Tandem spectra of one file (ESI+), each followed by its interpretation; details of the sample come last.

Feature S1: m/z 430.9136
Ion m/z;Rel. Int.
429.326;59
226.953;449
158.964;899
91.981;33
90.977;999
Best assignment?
Likely inorganic or metal-containing ion. (p = 0.80). It comes off at 10.8 min.

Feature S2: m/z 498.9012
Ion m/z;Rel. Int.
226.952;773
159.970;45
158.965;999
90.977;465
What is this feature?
Reads as salt cluster ion (C7H3O10F6Na6+). (p = 0.96). It comes off at 10.9 min.

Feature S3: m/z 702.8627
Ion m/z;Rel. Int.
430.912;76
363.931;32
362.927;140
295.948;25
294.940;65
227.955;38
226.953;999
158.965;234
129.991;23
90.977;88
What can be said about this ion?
Reads as salt cluster ion (C7H14O21P2Na9+). A better scan would help confirm this. (p = 0.67). It comes off at 10.9 min.

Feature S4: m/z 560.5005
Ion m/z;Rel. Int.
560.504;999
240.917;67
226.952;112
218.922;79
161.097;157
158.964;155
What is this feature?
Tentative composition C36H66NO3+. A better scan would help confirm this. It comes off at 10.9 min.

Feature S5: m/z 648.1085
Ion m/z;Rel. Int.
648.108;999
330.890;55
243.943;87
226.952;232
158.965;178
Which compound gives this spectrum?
Likely inorganic or metal-containing ion. (p = 0.80). It comes off at 11.0 min.

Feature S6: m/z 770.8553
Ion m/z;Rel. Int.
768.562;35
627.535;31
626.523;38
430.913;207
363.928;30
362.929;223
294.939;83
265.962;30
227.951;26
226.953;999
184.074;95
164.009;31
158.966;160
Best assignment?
Reads as salt cluster ion (C11H7O18F6Na10+). A better scan would help confirm this. (p = 0.79). It comes off at 11.1 min.

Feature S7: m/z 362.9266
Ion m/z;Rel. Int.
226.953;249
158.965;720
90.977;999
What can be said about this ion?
Likely inorganic or metal-containing ion. (p = 0.80). It comes off at 11.1 min.

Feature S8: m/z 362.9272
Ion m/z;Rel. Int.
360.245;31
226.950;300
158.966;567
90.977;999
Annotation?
Likely inorganic or metal-containing ion. (p = 0.80). It comes off at 11.2 min.

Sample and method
Species: Mus musculus
Instrument: impact
Preparation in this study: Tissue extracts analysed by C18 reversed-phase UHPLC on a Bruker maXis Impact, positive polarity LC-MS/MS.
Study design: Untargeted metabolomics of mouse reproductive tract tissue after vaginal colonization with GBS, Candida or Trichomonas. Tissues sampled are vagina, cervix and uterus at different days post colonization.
Sample: treatment: Trichomonas colonization; method: C18 RP-UHPLC positive maXis Impact; material: cervix
